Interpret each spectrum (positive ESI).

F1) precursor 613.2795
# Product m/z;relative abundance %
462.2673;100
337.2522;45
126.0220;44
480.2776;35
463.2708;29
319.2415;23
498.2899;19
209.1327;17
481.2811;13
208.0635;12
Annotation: Peaks explained: 498.2899 C23H48NO6S2+, 208.0635 C7H14NO4S+, 126.0220 C2H8NO3S+. [M+NH4]+ of C26H45NO10S2; a weak lead is 3-Sulfocholyltaurine, CC(CCC(=O)NCCS(=O)(=O)O)C1CCC2C3C(O)CC4CC(OS(=O)(=O)O)CCC4(C)C3CC(O)C12C or something close to it. Class: Steroids and steroid derivatives. Eluted at 3.8 min.
Structure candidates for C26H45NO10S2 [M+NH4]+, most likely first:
- 28% 3-Sulfocholyltaurine, CC(CCC(=O)NCCS(=O)(=O)O)C1CCC2C3C(O)CC4CC(OS(=O)(=O)O)CCC4(C)C3CC(O)C12C
- 14% CC(CCC(=O)NCCS(=O)(=O)O)C1CCC2C3C(OS(=O)(=O)O)CC4CC(O)CCC4(C)C3CC(O)C12C
- 3% CC(CCC(=O)NCCS(=O)(=O)O)C1CCC2C3C(O)CC4CC(O)CCC4(C)C3CC(OS(=O)(=O)O)C12C (in silico)
- 55% other

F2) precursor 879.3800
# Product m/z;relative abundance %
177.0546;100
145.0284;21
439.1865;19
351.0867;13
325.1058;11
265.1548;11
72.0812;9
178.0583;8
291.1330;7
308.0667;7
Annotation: Main product ions: 439.1865 C24H27N2O6+, 265.1548 C14H21N2O3+, 177.0546 C10H9O3+, 145.0284 C9H5O2+. C48H55N4O12+; most likely C48H54N4O12 as [M+H]+. No structure assigned. Eluted at 3.8 min.

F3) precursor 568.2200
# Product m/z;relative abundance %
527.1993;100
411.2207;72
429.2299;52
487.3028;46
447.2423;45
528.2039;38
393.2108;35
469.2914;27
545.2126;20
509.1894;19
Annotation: Unassigned. Eluted at 3.8 min.

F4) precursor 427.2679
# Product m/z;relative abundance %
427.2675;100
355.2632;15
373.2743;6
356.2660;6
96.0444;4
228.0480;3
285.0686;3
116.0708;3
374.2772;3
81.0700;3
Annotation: Low-mass fragments fit 116.0708 C5H10NO2+, 81.0700 C6H9+. Eluted at 3.8 min.

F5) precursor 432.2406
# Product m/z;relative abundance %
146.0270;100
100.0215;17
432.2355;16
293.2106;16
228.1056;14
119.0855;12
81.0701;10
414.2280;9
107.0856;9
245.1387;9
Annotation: C21H38NO6S+; most likely C21H37NO6S as [M+H]+. No structure assigned. A better scan would help confirm this. Eluted at 3.8 min.

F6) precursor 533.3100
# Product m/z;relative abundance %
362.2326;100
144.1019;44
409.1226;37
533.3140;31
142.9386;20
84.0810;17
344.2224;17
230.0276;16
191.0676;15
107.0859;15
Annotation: Low-mass fragments fit 107.0859 C8H11+, 84.0810 C5H10N+. Often a marker: 84.0810 (lysine or pipecolate immonium); isomers are possible. Eluted at 3.8 min.

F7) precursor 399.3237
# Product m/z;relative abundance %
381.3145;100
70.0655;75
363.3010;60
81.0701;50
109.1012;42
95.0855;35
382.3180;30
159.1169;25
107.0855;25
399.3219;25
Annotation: Precursor loses H2O to 381.3145, 2 H2O to 363.3010. Peaks explained: 363.3010 C22H39N2O2+, 109.1012 C8H13+, 81.0701 C6H9+, 70.0655 C4H8N+. C22H43N2O4+; most likely C22H42N2O4 as [M+H]+. No structure assigned. Eluted at 3.9 min.

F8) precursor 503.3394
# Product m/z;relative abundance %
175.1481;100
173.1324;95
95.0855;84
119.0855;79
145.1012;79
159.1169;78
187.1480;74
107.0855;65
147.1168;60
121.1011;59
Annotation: C30H47O6+; most likely C30H46O6 as [M+H]+. No structure assigned. A better scan would help confirm this. Eluted at 3.9 min.

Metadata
Source: Mus musculus
Acquired on: Q Exactive
Study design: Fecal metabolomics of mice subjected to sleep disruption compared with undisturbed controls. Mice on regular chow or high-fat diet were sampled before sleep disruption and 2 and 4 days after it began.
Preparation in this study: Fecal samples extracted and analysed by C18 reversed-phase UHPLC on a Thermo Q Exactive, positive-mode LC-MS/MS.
Latitude and longitude as deposited: 42.06 N, 87.67 W
Time: before sleep disruption
Method: C18 RP UHPLC, Q Exactive, positive mode
Medium: regular chow diet
Treatment: control (no sleep disruption)
Material: feces
Strain: C57BL/6N
Study: ONR MouseStudy
